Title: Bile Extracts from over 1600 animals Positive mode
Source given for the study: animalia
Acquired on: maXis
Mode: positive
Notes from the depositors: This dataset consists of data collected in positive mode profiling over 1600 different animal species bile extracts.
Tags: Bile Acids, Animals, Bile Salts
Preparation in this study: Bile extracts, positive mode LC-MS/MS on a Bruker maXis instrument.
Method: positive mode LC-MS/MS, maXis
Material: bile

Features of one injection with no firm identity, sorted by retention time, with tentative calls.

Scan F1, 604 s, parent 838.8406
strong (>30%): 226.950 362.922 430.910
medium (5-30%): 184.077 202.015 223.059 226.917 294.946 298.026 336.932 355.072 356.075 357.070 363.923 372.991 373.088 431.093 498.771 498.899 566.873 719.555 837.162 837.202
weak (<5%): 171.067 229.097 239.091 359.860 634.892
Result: Reads as salt cluster ion (C12H8O20F6Na11+). This scan alone may not settle the call.

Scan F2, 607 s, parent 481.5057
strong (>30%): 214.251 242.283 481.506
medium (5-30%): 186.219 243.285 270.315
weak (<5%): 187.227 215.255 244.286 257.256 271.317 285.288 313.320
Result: C31H65N2O+; most likely C31H64N2O as [M+H]+. No structure assigned.
Chance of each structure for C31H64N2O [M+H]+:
  1-dodecyl-3-octadecylurea, CCCCCCCCCCCCCCCCCCNC(=O)NCCCCCCCCCCCC: 21%
  CCCCCCCCCCCCCCCCNC(=O)NCCCCCCCCCCCCCC (in silico): 17%
  none of these: 62%

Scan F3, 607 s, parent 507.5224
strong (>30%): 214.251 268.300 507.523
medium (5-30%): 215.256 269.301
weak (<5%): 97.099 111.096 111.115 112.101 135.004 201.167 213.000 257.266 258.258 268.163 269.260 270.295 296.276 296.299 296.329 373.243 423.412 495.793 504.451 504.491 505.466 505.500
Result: C33H67N2O+; most likely C33H66N2O as [M+H]+. No structure assigned. This scan alone may not settle the call.
Chance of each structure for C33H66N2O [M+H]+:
  CCCCCCCCC=CCCCCCCCCNC(=O)NCCCCCCCCCCCCCC (in silico): 16%
  none of these: 84%

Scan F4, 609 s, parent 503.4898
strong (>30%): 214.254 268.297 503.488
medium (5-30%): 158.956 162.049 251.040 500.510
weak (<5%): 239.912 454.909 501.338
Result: The ion is C31H64N2NaO+. This ion alone may not settle the call.

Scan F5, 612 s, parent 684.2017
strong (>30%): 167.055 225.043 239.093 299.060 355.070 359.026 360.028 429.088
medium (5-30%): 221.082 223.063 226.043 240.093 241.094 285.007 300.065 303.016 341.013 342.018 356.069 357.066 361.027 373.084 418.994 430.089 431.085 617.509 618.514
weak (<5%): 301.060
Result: Reads as siloxane background ion.

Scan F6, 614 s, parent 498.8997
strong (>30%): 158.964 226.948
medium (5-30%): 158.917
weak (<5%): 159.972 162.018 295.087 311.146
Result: Reads as inorganic or metal-containing ion.

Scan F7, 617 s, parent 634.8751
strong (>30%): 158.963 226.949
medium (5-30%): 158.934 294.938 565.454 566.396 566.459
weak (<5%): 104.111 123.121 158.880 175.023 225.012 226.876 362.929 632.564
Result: Reads as inorganic or metal-containing ion.

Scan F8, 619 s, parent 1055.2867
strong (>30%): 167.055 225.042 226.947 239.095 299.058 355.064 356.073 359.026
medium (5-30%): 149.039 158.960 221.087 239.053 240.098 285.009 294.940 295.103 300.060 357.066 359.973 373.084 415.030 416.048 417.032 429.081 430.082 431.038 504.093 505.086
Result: Reads as siloxane background ion.

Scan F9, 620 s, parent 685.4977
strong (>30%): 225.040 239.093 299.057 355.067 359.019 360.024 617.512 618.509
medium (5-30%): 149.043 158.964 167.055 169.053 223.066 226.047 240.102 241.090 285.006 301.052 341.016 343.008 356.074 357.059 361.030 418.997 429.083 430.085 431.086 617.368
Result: Reads as siloxane background ion. This scan alone may not settle the call.

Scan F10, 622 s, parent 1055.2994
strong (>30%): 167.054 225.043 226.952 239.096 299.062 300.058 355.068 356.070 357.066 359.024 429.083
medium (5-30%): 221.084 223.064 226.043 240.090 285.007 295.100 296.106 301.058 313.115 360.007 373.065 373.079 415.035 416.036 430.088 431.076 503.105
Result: Reads as siloxane background ion.

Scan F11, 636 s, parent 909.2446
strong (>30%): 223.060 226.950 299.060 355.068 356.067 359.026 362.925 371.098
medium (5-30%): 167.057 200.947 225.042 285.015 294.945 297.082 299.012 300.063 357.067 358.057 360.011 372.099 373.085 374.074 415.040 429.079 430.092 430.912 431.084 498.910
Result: Reads as siloxane background ion.

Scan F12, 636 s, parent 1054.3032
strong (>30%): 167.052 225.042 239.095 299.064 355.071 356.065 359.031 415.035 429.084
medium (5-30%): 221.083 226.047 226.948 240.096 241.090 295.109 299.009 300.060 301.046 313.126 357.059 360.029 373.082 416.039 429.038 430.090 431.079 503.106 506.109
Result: Reads as siloxane background ion.

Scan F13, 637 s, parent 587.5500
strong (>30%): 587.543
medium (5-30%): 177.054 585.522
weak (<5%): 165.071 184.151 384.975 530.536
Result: Reads as inorganic or metal-containing ion. This scan alone may not settle the call.

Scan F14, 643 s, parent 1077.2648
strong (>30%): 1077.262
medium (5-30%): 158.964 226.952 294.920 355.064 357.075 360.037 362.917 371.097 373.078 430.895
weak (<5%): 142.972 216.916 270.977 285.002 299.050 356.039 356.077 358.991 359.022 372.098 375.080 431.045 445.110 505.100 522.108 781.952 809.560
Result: Reads as siloxane background ion. This scan alone may not settle the call.

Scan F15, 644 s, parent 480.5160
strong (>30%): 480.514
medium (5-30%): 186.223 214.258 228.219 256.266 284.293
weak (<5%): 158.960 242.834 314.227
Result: Tentative composition C32H66NO+.

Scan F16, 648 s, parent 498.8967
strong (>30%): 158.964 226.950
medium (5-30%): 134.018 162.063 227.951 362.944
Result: Reads as inorganic or metal-containing ion.

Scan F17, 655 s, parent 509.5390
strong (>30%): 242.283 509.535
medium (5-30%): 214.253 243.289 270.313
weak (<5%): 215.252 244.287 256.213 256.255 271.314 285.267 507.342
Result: Peaks explained: 270.313 C18H40N+, 242.283 C16H36N+, 214.253 C14H32N+. C33H69N2O+; most likely C33H68N2O as [M+H]+. No structure assigned. Likely class: Organic carbonic acids and derivatives.
Chance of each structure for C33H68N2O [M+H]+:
  1-octadecyl-3-tetradecylurea, CCCCCCCCCCCCCCCCCCNC(=O)NCCCCCCCCCCCCCC: 46%
  1,3-dihexadecylurea, CCCCCCCCCCCCCCCCNC(=O)NCCCCCCCCCCCCCCCC: 22%
  none of these: 32%

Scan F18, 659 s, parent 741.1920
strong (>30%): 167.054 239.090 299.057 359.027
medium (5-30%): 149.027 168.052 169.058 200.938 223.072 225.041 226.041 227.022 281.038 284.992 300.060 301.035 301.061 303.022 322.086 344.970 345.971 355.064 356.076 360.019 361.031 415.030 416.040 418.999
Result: Reads as siloxane background ion.

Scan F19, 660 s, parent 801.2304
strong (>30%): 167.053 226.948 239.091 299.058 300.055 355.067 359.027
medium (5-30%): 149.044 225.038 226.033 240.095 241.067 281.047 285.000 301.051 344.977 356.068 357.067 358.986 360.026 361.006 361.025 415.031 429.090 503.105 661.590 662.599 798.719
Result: Reads as siloxane background ion.
